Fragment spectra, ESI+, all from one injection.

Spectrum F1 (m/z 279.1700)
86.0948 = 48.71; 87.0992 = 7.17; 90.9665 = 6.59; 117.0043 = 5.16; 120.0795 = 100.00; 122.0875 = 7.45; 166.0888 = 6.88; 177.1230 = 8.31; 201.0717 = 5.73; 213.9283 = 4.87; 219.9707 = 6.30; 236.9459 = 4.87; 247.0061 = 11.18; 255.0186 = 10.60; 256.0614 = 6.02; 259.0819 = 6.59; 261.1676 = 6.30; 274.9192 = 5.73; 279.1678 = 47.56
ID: Composition C15H23N2O3+; not identified further. This scan alone may not settle the call. RT = 151 s

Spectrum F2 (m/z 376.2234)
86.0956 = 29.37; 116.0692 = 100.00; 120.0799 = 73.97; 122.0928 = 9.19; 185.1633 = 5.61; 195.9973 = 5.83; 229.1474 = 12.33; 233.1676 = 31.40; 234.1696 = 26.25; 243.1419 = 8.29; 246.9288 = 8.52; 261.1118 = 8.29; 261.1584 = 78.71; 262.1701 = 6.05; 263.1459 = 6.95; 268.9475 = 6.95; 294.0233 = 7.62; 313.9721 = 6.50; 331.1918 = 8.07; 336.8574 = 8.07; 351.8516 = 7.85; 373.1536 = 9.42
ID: C20H30N3O4+; most likely C20H29N3O4 as [M+H]+. No structure assigned. RT = 156 s

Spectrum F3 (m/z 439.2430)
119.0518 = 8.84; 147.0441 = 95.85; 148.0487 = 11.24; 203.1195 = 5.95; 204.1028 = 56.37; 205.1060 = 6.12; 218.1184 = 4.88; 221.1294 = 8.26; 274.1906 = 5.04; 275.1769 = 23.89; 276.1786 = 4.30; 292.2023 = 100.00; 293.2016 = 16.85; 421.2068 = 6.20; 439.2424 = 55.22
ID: [M+H]+ of C25H31N3O4; a weak lead is Dicoumaroyl Spermidine, O=C(C=Cc1ccc(O)cc1)NCCCCNCCCNC(=O)C=Cc1ccc(O)cc1 or something close to it. The selected precursor is its M+1 isotope peak. RT = 162 s

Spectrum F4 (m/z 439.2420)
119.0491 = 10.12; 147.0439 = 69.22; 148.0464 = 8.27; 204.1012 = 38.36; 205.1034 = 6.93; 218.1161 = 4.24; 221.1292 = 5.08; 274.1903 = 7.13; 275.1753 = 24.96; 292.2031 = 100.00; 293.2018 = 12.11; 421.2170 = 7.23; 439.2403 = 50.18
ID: [M+H]+ of C25H31N3O4; a weak lead is Dicoumaroyl Spermidine, O=C(C=Cc1ccc(O)cc1)NCCCCNCCCNC(=O)C=Cc1ccc(O)cc1 or something close to it. The selected precursor is its M+1 isotope peak. RT = 163 s

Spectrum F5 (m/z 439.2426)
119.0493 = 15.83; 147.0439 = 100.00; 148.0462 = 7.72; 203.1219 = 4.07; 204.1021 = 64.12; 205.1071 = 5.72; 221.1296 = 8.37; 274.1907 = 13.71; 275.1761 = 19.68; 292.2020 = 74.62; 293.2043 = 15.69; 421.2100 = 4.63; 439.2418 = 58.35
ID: [M+H]+ of C25H31N3O4; probably Dicoumaroyl Spermidine, O=C(C=Cc1ccc(O)cc1)NCCCCNCCCNC(=O)C=Cc1ccc(O)cc1 or a near isomer. The selected precursor is its M+1 isotope peak. RT = 166 s

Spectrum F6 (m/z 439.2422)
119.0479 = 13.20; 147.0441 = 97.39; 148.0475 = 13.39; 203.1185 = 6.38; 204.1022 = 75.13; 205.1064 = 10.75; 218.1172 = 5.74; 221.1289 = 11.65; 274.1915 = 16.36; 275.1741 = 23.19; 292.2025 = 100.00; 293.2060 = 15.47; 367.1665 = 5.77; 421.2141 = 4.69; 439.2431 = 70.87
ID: [M+H]+ of C25H31N3O4; probably Dicoumaroyl Spermidine, O=C(C=Cc1ccc(O)cc1)NCCCCNCCCNC(=O)C=Cc1ccc(O)cc1 or a near isomer. The selected precursor is its M+1 isotope peak. RT = 167 s

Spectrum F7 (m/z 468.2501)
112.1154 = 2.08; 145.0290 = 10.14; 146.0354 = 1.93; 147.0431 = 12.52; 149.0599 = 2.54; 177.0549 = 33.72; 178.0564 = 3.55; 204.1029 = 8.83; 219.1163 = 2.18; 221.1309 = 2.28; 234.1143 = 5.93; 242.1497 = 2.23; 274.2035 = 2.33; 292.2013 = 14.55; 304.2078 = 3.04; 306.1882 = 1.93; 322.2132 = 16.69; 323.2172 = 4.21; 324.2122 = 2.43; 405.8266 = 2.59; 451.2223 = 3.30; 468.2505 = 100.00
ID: [M+H]+ of C26H33N3O5; a weak lead is COc1cc(C=CC(=O)NCCCCN(CCCN)C(=O)C=Cc2ccc(O)cc2)ccc1O or something close to it. Class: Cinnamic acids and derivatives. RT = 170 s.
Fragment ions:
- 145.0290 C9H5O2+
- 146.0354 C7H4N3O+
- 147.0431 C7H5N3O+•
- 149.0599 C9H9O2+
- 177.0549 C10H9O3+
- 204.1029 C12H14NO2+
- 219.1163 C17H15+
- 242.1497 C11H20N3O3+
- 292.2013 C16H26N3O2+ loss of C10H8O3
- 322.2132 C17H28N3O3+ loss of C9H6O2
- 451.2223 C26H31N2O5+ loss of NH3
- 468.2505 C26H34N3O5+ precursor
Possible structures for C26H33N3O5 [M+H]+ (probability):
- COc1cc(C=CC(=O)NCCCCN(CCCN)C(=O)C=Cc2ccc(O)cc2)ccc1O 11%
- COc1cc(C=CC(=O)NCCCCNCCCNC(=O)C=Cc2ccc(O)cc2)ccc1O 11%
- COc1cc(C=CC(=O)N(CCCCN)CCCNC(=O)C=Cc2ccc(O)cc2)ccc1O 10%
- COc1cc(C=CC(=O)NCCCNCCCCNC(=O)C=Cc2ccc(O)cc2)ccc1O 5%
- other 63%

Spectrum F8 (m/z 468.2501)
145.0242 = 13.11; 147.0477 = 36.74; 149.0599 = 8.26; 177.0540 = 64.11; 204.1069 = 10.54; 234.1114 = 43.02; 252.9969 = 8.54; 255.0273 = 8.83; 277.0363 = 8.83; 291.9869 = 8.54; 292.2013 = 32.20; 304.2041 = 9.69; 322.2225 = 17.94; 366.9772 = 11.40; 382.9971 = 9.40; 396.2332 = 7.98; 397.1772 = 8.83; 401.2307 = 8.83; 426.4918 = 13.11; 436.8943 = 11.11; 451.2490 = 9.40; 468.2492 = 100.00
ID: [M+H]+ of C26H33N3O5; a weak lead is COc1cc(C=CC(=O)NCCCNCCCCNC(=O)C=Cc2ccc(O)cc2)ccc1O or something close to it. RT = 172 s

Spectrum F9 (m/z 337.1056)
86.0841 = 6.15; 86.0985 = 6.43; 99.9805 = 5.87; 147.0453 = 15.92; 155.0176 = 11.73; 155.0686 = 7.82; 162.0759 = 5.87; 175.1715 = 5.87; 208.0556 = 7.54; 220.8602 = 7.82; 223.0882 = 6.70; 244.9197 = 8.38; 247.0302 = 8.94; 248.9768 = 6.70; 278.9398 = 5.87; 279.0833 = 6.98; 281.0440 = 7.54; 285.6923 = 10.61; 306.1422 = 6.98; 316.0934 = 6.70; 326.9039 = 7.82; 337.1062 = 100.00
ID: Composition C18H18NaO5+; not identified further. Another ion of the same compound would help confirm this. RT = 172 s

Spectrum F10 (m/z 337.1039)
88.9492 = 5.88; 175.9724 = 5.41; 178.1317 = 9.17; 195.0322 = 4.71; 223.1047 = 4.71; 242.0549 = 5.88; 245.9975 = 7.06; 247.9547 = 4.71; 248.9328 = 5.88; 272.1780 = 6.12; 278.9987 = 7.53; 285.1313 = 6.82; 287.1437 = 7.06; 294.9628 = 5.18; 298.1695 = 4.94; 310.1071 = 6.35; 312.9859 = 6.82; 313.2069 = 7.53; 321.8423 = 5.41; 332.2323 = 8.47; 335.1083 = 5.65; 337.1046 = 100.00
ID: Ion formula probably C18H18NaO5+. Another ion of the same compound would help confirm this. RT = 173 s

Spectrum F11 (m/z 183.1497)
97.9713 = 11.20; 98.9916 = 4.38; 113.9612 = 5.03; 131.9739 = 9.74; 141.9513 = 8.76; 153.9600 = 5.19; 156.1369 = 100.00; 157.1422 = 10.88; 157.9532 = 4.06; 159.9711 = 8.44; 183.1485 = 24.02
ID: Composition C10H19N2O+; not identified further. This scan alone may not settle the call. RT = 180 s

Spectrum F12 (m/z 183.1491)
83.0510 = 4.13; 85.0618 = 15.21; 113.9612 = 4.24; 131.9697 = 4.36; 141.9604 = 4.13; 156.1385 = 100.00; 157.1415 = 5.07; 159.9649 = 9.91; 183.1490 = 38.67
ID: C10H19N2O+; most likely C10H18N2O as [M+H]+. No structure assigned. This scan alone may not settle the call. RT = 183 s.
Fragment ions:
- 156.1385 C9H18NO+ loss of HCN
- 183.1490 C10H19N2O+ precursor

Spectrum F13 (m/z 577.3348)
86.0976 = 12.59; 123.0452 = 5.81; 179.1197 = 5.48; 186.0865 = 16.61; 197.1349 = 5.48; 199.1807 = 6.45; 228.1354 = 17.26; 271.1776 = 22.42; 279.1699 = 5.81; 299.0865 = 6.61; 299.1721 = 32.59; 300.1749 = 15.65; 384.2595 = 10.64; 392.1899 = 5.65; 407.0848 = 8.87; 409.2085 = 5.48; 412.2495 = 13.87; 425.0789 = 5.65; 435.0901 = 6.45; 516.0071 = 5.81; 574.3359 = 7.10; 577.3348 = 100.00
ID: Ion formula probably C28H45N6O7+. RT = 186 s.
Fragment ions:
- 186.0865 C7H12N3O3+
- 199.1807 C11H23N2O+
- 271.1776 C12H23N4O3+
- 279.1699 C15H23N2O3+
- 299.1721 C13H23N4O4+
- 384.2595 C18H34N5O4+ loss of C10H11NO3
- 409.2085 C19H29N4O6+ loss of C9H16N2O
- 577.3348 C28H45N6O7+ precursor

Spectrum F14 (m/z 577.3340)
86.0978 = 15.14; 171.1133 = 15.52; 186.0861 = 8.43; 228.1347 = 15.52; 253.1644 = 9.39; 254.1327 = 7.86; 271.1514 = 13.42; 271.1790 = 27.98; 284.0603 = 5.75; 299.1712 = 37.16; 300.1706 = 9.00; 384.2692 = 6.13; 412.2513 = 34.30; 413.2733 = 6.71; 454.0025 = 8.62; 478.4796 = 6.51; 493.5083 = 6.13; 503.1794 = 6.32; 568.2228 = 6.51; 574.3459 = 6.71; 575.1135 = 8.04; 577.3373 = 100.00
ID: Ion formula probably C28H45N6O7+. RT = 187 s.
Fragment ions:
- 171.1133 C8H15N2O2+
- 228.1347 C10H18N3O3+
- 253.1644 C11H25O6+
- 271.1514 C10H19N6O3+
- 299.1712 C13H23N4O4+
- 300.1706 C17H22N3O2+
- 412.2513 C26H30N5+ loss of C2H15NO7
- 413.2733 C15H37N6O7+ loss of C13H8
- 577.3373 C28H45N6O7+ precursor
Possible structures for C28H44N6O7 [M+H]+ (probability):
- CCC(C)C(NC(=O)C(N)CCC(N)=O)C(=O)NCC(=O)NC(CC(C)C)C(=O)NC(Cc1ccccc1)C(=O)O 4%
- CCC(C)C(N)C(=O)NC(C)C(=O)NC(CC(N)=O)C(=O)NC(CC(C)C)C(=O)NC(Cc1ccccc1)C(=O)O (in silico) 4%
- CCC(C)C(N)C(=O)NC(Cc1ccccc1)C(=O)NC(C)C(=O)NC(CC(N)=O)C(=O)NC(C(=O)O)C(C)CC 3%
- other 89%

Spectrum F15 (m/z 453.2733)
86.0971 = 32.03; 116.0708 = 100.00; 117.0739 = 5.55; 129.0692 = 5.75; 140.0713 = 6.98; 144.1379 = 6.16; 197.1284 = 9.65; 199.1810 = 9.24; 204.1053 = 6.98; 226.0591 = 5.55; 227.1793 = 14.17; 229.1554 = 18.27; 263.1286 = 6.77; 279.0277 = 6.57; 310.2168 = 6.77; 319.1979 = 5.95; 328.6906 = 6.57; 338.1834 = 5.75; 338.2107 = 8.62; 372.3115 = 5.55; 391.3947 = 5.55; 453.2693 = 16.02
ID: Low-mass fragments fit 140.0713 C7H10NO2+, 116.0708 C5H10NO2+, 86.0971 C5H12N+. Often a marker: 86.0971 (leucine or isoleucine immonium); isomers are possible. No formula scored well. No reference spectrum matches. RT = 193 s

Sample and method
Organism: Homo sapiens
Instrument: impact
Preparation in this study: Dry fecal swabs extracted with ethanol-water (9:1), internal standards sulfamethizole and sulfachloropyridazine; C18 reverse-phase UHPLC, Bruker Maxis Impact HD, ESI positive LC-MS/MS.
Sample metadata: material: feces; time: day 0; clinical group: healthy; extract: ethanol-water (9:1); method: C18 reverse phase, ESI positive, Maxis Impact HD
Data set: Malawi Legume Study
